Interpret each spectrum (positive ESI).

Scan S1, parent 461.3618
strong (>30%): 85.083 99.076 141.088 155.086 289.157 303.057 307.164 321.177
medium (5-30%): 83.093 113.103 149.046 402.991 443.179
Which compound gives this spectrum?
Ion formula probably C29H49O4+. This scan alone may not settle the call. Some main peaks are unassigned, so the spectrum may be mixed. Retention time: 32.4 min.

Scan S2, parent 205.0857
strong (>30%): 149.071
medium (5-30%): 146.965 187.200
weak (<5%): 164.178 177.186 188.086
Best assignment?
Ion formula probably C12H13O3+. This scan alone may not settle the call. Some main peaks are unassigned, so the spectrum may be mixed. Retention time: 32.4 min.

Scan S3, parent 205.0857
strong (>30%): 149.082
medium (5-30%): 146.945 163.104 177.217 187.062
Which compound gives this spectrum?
Ion formula C12H13O3+; adduct and structure open. This scan alone may not settle the call. Some main peaks are unassigned, so the spectrum may be mixed. Retention time: 33.8 min.

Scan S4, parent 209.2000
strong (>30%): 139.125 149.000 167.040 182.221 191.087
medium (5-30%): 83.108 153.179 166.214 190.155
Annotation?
Ion formula probably C13H25N2+. This scan alone may not settle the call. Some main peaks are unassigned, so the spectrum may be mixed. Retention time: 32.1 min.

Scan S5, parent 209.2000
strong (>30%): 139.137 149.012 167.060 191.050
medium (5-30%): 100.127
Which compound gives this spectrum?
Ion formula probably C13H25N2+. This scan alone may not settle the call. Some main peaks are unassigned, so the spectrum may be mixed. Retention time: 33.5 min.

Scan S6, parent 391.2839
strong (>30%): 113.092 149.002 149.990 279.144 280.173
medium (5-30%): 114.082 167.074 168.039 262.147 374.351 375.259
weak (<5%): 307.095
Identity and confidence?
Ion formula probably C24H39O4+. This scan alone may not settle the call. Some main peaks are unassigned, so the spectrum may be mixed. Retention time: 31.8 min.

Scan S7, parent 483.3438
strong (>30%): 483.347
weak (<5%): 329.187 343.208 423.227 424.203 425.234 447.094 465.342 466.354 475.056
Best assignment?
Ion formula probably C29H48NaO4+. Another ion of the same compound would help confirm this. Retention time: 32.8 min.

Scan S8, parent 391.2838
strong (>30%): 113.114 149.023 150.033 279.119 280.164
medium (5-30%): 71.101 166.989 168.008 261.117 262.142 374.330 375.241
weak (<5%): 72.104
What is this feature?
Ion formula probably C24H39O4+. Some main peaks are unassigned, so the spectrum may be mixed. Retention time: 33.4 min.

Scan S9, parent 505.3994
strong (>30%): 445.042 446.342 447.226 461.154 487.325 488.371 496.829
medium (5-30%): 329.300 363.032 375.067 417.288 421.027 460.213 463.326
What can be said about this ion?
Ion formula probably C30H53N2O4+. This scan alone may not settle the call. Retention time: 31.7 min.

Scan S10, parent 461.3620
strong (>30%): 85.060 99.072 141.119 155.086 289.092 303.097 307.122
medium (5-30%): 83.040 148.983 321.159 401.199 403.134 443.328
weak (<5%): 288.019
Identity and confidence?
Ion formula probably C29H49O4+. Another ion of the same compound would help confirm this. Some main peaks are unassigned, so the spectrum may be mixed. Retention time: 31.7 min.

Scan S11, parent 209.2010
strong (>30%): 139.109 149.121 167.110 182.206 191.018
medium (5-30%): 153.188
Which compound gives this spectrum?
Ion formula probably C13H25N2+. This scan alone may not settle the call. Some main peaks are unassigned, so the spectrum may be mixed. Retention time: 31.7 min.

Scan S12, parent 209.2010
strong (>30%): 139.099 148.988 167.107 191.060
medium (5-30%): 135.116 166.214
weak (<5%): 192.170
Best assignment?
Likely siloxane background ion. This scan alone may not settle the call. Confidence 0.93. Retention time: 31.2 min.

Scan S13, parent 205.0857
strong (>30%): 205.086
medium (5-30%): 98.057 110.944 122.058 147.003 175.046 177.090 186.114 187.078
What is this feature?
Ion formula probably C12H13O3+. This scan alone may not settle the call. Retention time: 31.2 min.

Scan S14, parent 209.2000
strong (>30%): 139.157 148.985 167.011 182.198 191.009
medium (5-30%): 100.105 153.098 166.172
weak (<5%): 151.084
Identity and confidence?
Likely siloxane background ion. This scan alone may not settle the call. Confidence 0.86. Retention time: 33.9 min.

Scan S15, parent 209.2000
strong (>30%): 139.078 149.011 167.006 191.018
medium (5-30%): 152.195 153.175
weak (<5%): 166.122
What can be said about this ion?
Likely siloxane background ion. This scan alone may not settle the call. Confidence 0.87. Retention time: 32.6 min.

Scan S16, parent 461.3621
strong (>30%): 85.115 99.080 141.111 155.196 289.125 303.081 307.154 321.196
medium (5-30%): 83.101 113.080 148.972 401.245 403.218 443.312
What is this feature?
Ion formula probably C29H49O4+. This scan alone may not settle the call. Some main peaks are unassigned, so the spectrum may be mixed. Retention time: 32.9 min.

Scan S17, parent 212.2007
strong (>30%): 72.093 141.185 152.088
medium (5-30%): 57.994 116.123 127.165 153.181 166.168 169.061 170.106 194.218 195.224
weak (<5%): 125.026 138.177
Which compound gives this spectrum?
Ion formula probably C13H26NO+. Some main peaks are unassigned, so the spectrum may be mixed. Retention time: 33.2 min.

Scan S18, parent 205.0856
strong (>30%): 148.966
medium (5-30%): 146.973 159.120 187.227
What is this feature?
Ion formula probably C12H13O3+. This scan alone may not settle the call. Some main peaks are unassigned, so the spectrum may be mixed. Retention time: 33.3 min.

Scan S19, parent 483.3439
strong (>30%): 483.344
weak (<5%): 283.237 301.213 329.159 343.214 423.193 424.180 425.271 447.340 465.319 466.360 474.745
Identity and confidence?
Ion formula probably C29H48NaO4+. Another ion of the same compound would help confirm this. Retention time: 32.5 min.

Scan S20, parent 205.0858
strong (>30%): 205.086 [C12H13O3+ (precursor)]
medium (5-30%): 163.075 [C10H11O2+ (C2H2O lost)] 192.077
Identity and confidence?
Ion formula probably C12H13O3+. This scan alone may not settle the call. Confidence 0.78. Retention time: 31.5 min.

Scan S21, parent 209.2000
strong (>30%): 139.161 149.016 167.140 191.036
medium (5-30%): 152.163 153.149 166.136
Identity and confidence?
Ion formula probably C13H25N2+. This scan alone may not settle the call. Some main peaks are unassigned, so the spectrum may be mixed. Retention time: 33.2 min.

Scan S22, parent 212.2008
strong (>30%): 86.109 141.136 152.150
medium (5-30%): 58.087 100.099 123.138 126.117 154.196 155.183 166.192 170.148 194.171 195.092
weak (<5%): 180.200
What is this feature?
Ion formula probably C13H26NO+. Some main peaks are unassigned, so the spectrum may be mixed. Retention time: 32.7 min.

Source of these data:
Instrument: LTQ Velos ETD
Study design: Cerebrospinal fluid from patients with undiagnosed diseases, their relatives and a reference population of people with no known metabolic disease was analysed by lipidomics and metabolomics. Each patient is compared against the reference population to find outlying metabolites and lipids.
Run type: blank
Method: LC-MS/MS lipidomics, positive mode
Study: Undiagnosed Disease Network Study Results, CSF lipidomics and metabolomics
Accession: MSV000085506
